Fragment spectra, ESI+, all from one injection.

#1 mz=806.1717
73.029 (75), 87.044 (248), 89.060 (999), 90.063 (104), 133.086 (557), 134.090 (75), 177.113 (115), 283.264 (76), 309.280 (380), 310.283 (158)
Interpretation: Fragments with one fitting formula: 89.060 C4H9O2+, 87.044 C4H7O2+, 73.029 C3H5O2+. Formula: undetermined. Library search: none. The spectrum may be mixed. Eluted at 3.4 min. Collision energy 27.5.

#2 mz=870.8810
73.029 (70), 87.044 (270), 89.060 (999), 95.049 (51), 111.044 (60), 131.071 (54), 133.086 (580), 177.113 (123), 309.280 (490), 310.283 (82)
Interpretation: Fragments with one fitting formula: 89.060 C4H9O2+, 87.044 C4H7O2+, 73.029 C3H5O2+. Formula: undetermined. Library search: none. The spectrum may be mixed. Eluted at 3.3 min. Collision energy 27.5.

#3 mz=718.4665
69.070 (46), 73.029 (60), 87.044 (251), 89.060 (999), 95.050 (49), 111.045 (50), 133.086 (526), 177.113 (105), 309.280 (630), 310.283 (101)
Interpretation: Fragments with one fitting formula: 89.060 C4H9O2+, 87.044 C4H7O2+, 73.029 C3H5O2+. Formula candidates: C37H69NO10P+ (score 0.28, explains 92%). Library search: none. Eluted at 3.6 min. Collision energy 27.5.

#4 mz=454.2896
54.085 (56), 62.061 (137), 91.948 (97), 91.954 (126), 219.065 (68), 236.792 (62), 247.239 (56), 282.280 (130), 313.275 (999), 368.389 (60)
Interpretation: A weak lead: LPE 16:0, C21H44NO7P, [M+H]+. A better scan would help confirm this. Eluted at 3.4 min. Collision energy 27.5.
Peak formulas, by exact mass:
62.061 C2H8NO+
282.280 C18H36NO+
313.275 C19H37O3+

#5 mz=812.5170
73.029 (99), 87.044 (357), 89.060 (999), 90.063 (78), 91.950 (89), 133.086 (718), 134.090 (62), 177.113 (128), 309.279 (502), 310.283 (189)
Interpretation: Fragments with one fitting formula: 89.060 C4H9O2+, 87.044 C4H7O2+, 73.029 C3H5O2+. Formula: undetermined. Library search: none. Eluted at 3.3 min. Collision energy 27.5.

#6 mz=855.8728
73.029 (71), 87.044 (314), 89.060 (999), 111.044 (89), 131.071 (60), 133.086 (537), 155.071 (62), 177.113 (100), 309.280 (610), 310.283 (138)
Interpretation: Fragments with one fitting formula: 89.060 C4H9O2+, 87.044 C4H7O2+, 73.029 C3H5O2+. Formula: undetermined. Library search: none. The spectrum may be mixed. Eluted at 3.4 min. Collision energy 27.5.

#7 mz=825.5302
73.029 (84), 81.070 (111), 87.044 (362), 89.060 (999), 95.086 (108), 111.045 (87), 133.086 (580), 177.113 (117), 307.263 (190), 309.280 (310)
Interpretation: Fragments with one fitting formula: 95.086 C7H11+, 89.060 C4H9O2+, 87.044 C4H7O2+, 81.070 C6H9+, 73.029 C3H5O2+. Formula: undetermined. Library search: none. Eluted at 3.4 min. Collision energy 27.5.

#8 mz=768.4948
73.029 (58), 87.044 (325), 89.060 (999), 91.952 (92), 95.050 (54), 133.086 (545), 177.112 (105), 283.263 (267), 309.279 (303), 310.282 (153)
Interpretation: Likely formula C34H70O17 ([M+NH4]+, ion C34H74NO17+). Likely class: Organooxygen compounds. Eluted at 3.3 min. Collision energy 27.5.
Possible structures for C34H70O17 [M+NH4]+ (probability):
CCOCCOCCOCCOCCOCCOCCOCCOCCOCCOCCOCCOCCOCCOCCOCCOCCO (in silico) (0.14)
not listed (0.86)
Peak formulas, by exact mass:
73.029 C3H5O2+
87.044 C4H7O2+
89.060 C4H9O2+
95.050 C6H7O+
133.086 C6H13O3+
177.112 C8H17O4+
283.263 C18H35O2+
309.279 C20H37O2+

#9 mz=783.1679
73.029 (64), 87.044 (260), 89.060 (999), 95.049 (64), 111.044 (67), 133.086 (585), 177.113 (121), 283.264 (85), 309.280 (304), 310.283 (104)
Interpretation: Fragments with one fitting formula: 89.060 C4H9O2+, 87.044 C4H7O2+, 73.029 C3H5O2+. Formula: undetermined. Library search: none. The spectrum may be mixed. Eluted at 3.3 min. Collision energy 27.5.

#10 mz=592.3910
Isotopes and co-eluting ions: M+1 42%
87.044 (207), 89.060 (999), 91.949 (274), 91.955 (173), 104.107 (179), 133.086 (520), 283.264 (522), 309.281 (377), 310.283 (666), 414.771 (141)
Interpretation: Fragments with one fitting formula: 104.107 C5H14NO+, 89.060 C4H9O2+, 87.044 C4H7O2+. Formula: undetermined. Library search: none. Eluted at 3.4 min. Collision energy 27.5.

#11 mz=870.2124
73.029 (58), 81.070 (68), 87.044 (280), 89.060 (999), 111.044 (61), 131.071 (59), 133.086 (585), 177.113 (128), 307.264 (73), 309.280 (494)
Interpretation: Fragments with one fitting formula: 89.060 C4H9O2+, 87.044 C4H7O2+, 81.070 C6H9+, 73.029 C3H5O2+. Formula: undetermined. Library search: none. The spectrum may be mixed. Eluted at 3.3 min. Collision energy 27.5.

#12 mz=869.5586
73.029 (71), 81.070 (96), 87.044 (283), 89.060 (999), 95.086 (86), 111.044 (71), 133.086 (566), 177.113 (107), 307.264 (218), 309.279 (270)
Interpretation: Fragments with one fitting formula: 95.086 C7H11+, 89.060 C4H9O2+, 87.044 C4H7O2+, 81.070 C6H9+, 73.029 C3H5O2+. Formula: undetermined. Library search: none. The spectrum may be mixed. Eluted at 3.3 min. Collision energy 27.5.

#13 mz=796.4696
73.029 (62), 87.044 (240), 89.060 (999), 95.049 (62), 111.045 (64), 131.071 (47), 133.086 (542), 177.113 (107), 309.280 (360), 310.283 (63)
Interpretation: Fragments with one fitting formula: 89.060 C4H9O2+, 87.044 C4H7O2+, 73.029 C3H5O2+. Formula: undetermined. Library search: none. The spectrum may be mixed. Eluted at 3.5 min. Collision energy 27.5.

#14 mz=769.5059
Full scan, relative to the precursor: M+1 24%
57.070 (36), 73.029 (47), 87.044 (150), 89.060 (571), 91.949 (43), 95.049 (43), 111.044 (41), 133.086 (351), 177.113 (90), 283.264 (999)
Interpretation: Fragments with one fitting formula: 89.060 C4H9O2+, 87.044 C4H7O2+. Formula: undetermined. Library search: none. Eluted at 3.6 min. Collision energy 27.5.

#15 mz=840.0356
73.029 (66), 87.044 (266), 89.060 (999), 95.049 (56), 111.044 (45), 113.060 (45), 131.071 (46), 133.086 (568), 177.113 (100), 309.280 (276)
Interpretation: Fragments with one fitting formula: 89.060 C4H9O2+, 87.044 C4H7O2+, 73.029 C3H5O2+. Formula: undetermined. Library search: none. The spectrum may be mixed. Eluted at 3.4 min. Collision energy 27.5.

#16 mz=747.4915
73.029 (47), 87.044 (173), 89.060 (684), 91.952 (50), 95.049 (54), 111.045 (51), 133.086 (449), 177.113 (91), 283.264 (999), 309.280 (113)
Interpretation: Fragments with one fitting formula: 89.060 C4H9O2+, 87.044 C4H7O2+. Formula candidates: C39H71O13+ (score 0.10, explains 94%). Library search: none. Eluted at 3.6 min. Collision energy 27.5.

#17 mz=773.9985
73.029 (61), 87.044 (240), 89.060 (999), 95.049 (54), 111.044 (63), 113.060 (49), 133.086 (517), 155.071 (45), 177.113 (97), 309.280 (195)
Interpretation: Fragments with one fitting formula: 89.060 C4H9O2+, 87.044 C4H7O2+, 73.029 C3H5O2+. Formula: undetermined. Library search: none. The spectrum may be mixed. Eluted at 3.5 min. Collision energy 27.5.

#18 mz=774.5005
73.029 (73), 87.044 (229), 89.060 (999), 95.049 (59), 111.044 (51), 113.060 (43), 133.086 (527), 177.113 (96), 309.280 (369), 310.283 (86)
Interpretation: Fragments with one fitting formula: 89.060 C4H9O2+, 87.044 C4H7O2+, 73.029 C3H5O2+. Formula: undetermined. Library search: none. The spectrum may be mixed. Eluted at 3.6 min. Collision energy 27.5.

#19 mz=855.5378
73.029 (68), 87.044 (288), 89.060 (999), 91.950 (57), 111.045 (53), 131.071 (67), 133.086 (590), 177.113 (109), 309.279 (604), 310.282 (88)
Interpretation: Fragments with one fitting formula: 89.060 C4H9O2+, 87.044 C4H7O2+, 73.029 C3H5O2+. Formula: undetermined. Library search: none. The spectrum may be mixed. Eluted at 3.4 min. Collision energy 27.5.

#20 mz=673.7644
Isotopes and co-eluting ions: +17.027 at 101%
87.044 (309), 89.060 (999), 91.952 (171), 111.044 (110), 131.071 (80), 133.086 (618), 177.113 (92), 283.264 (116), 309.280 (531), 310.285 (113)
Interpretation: Fragments with one fitting formula: 89.060 C4H9O2+, 87.044 C4H7O2+. Formula: undetermined. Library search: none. Eluted at 3.4 min. Collision energy 27.5.

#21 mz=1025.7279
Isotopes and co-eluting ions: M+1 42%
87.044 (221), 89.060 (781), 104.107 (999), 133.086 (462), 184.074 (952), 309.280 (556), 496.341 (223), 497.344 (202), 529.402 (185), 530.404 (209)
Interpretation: Fragments with one fitting formula: 104.107 C5H14NO+, 89.060 C4H9O2+, 87.044 C4H7O2+. Formula: undetermined. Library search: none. Eluted at 3.3 min. Collision energy 27.5.

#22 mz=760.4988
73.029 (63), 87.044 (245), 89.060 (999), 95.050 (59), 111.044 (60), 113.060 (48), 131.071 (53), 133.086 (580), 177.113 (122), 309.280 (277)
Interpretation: Fragments with one fitting formula: 89.060 C4H9O2+, 87.044 C4H7O2+, 73.029 C3H5O2+. Formula: undetermined. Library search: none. The spectrum may be mixed. Eluted at 3.4 min. Collision energy 27.5.

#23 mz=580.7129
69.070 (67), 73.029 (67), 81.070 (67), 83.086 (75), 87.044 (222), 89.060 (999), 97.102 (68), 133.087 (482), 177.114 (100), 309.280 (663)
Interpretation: Fragments with one fitting formula: 97.102 C7H13+, 89.060 C4H9O2+, 87.044 C4H7O2+, 83.086 C6H11+, 81.070 C6H9+, 73.029 C3H5O2+, 69.070 C5H9+. Formula: undetermined. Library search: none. Eluted at 3.6 min. Collision energy 27.5.

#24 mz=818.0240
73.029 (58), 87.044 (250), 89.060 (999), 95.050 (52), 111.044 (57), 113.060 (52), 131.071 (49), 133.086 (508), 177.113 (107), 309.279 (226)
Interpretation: Fragments with one fitting formula: 89.060 C4H9O2+, 87.044 C4H7O2+, 73.029 C3H5O2+. Formula: undetermined. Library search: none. The spectrum may be mixed. Eluted at 3.3 min. Collision energy 27.5.

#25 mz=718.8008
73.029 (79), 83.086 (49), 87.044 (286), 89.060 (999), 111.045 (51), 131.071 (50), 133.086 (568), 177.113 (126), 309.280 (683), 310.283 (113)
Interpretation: Fragments with one fitting formula: 89.060 C4H9O2+, 87.044 C4H7O2+, 73.029 C3H5O2+. Formula: undetermined. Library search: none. The spectrum may be mixed. Eluted at 3.6 min. Collision energy 27.5.

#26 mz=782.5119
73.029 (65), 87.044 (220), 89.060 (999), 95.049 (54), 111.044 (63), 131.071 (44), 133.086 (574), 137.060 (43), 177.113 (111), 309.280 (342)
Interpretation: Fragments with one fitting formula: 89.060 C4H9O2+, 87.044 C4H7O2+, 73.029 C3H5O2+. Formula: undetermined. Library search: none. The spectrum may be mixed. Eluted at 3.3 min. Collision energy 27.5.

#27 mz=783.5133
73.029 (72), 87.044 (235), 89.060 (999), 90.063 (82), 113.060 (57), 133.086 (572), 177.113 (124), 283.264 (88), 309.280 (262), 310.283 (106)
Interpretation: Fragments with one fitting formula: 89.060 C4H9O2+, 87.044 C4H7O2+, 73.029 C3H5O2+. Formula: undetermined. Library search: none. The spectrum may be mixed. Eluted at 3.3 min. Collision energy 27.5.

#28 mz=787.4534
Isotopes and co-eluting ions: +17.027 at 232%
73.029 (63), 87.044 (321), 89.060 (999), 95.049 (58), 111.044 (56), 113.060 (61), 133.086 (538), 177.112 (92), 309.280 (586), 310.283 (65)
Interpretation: Fragments with one fitting formula: 89.060 C4H9O2+, 87.044 C4H7O2+, 73.029 C3H5O2+. Formula: undetermined. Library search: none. Eluted at 3.6 min. Collision energy 27.5.

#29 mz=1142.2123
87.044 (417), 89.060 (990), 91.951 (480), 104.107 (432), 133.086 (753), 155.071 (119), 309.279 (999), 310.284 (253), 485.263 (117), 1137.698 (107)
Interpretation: Fragments with one fitting formula: 104.107 C5H14NO+, 89.060 C4H9O2+, 87.044 C4H7O2+. Formula: undetermined. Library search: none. Eluted at 3.3 min. Collision energy 27.5.

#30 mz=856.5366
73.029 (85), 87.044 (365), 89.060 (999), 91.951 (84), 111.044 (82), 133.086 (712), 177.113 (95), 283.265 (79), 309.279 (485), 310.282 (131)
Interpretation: Fragments with one fitting formula: 89.060 C4H9O2+, 87.044 C4H7O2+, 73.029 C3H5O2+. Formula: undetermined. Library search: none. The spectrum may be mixed. Eluted at 3.4 min. Collision energy 27.5.

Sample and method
Organism or sample type: Mus musculus
MS platform: Thermo Q Exactive Orbitrap
Study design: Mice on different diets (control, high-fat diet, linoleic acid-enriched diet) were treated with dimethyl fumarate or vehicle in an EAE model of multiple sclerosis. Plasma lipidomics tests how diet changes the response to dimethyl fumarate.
Medium: control diet
Treatment: vehicle
Material: blood plasma
Run details: diet: ctrl
Dataset: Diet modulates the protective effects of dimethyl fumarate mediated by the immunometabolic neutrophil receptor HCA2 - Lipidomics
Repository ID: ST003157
